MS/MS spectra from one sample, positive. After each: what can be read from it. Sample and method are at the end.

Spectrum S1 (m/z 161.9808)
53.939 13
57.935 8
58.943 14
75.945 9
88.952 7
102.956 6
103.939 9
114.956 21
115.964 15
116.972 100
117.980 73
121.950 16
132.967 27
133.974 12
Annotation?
Reads as inorganic or metal-containing ion. Estimated probability 0.80. Retention time: 2.9 min.

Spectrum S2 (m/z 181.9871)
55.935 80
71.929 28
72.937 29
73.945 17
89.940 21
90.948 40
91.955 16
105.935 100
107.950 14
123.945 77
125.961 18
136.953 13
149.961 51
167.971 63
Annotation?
Reads as inorganic or metal-containing ion. Estimated probability 0.80. Retention time: 2.9 min.

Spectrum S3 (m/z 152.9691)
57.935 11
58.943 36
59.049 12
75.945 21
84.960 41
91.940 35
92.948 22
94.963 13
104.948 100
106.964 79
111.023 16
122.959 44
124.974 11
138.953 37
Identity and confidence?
Reads as inorganic or metal-containing ion. Estimated probability 0.80. Retention time: 2.9 min.

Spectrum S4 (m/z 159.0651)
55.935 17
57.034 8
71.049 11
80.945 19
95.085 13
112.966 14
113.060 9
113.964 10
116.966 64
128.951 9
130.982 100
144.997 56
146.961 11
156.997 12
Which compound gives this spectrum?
Tentative composition C7H11O4+. Possibly formed in the source. Much of the strong signal is not assigned to this ion. Retention time: 2.9 min.

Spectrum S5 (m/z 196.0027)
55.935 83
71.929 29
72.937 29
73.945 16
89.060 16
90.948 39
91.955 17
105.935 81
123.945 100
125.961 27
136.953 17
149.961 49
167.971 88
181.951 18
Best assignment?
Reads as inorganic or metal-containing ion. Estimated probability 0.80. Retention time: 2.9 min.

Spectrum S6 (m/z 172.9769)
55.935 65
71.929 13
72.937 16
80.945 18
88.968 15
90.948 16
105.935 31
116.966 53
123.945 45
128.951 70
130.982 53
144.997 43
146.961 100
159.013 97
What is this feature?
Reads as inorganic or metal-containing ion. Estimated probability 0.80. Retention time: 2.9 min.

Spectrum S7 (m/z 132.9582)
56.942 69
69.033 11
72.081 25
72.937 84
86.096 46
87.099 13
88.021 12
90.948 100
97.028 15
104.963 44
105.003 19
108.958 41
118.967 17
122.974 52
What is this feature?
Reads as inorganic or metal-containing ion. Estimated probability 0.80. Retention time: 2.9 min.

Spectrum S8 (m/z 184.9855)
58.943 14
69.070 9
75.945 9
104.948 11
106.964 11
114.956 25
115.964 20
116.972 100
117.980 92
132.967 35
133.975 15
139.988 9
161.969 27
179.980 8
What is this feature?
Reads as inorganic or metal-containing ion. Estimated probability 0.80. Retention time: 2.9 min.

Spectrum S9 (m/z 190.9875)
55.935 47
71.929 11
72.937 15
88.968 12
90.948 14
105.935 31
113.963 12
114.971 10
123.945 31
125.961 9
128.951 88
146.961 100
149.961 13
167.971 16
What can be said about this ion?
Reads as inorganic or metal-containing ion. Estimated probability 0.80. Retention time: 2.9 min.

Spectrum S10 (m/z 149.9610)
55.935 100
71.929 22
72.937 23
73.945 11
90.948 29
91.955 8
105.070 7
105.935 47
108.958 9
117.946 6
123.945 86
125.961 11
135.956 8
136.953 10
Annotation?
Reads as inorganic or metal-containing ion. Estimated probability 0.80. Retention time: 2.9 min.

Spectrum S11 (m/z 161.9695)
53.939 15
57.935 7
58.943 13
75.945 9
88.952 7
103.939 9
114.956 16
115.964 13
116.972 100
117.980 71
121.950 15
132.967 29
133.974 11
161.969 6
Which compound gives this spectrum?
Reads as inorganic or metal-containing ion. Estimated probability 0.80. Retention time: 2.9 min.

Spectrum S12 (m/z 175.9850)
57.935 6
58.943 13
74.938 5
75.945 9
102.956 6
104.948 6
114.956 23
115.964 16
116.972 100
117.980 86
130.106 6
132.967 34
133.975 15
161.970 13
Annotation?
Reads as inorganic or metal-containing ion. Estimated probability 0.80. Retention time: 2.9 min.

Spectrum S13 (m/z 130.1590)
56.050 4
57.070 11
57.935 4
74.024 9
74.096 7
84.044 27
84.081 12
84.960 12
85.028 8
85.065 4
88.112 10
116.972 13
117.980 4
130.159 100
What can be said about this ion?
The ion is C8H20N+. Retention time: 2.9 min.

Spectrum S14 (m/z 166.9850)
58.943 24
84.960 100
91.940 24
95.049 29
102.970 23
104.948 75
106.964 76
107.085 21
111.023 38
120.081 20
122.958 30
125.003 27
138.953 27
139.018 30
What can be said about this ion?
Likely nickel adduct ion: NiC3H9O4+. Estimated probability 0.55. Retention time: 2.9 min.

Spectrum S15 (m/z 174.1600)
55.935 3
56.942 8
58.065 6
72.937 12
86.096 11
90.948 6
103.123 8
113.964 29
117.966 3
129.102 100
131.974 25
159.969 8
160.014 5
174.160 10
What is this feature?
The ion is C8H20N3O+. This scan alone may not settle the call. Estimated probability 0.96. Retention time: 2.9 min.
Peak formulas, by exact mass: 58.065 C3H8N+ | 86.096 C5H12N+ loss of C3H8N2O | 103.123 C5H15N2+ loss of C3H5NO | 129.102 C6H13N2O+ loss of C2H7N | 174.160 precursor
Chance of each structure for C8H19N3O [M+H]+: 1-[3-(dimethylamino)propyl]-3-ethylurea, CCNC(=O)NCCCN(C)C, p=27% | 3-[3-(dimethylamino)propyl]-1,1-dimethylurea, CN(C)CCCNC(=O)N(C)C, p=3% | something else, p=70%

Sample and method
Acquired on: Q Exactive
This injection: run type: blank
Dataset: BAAT knockout mouse metabolome
MassIVE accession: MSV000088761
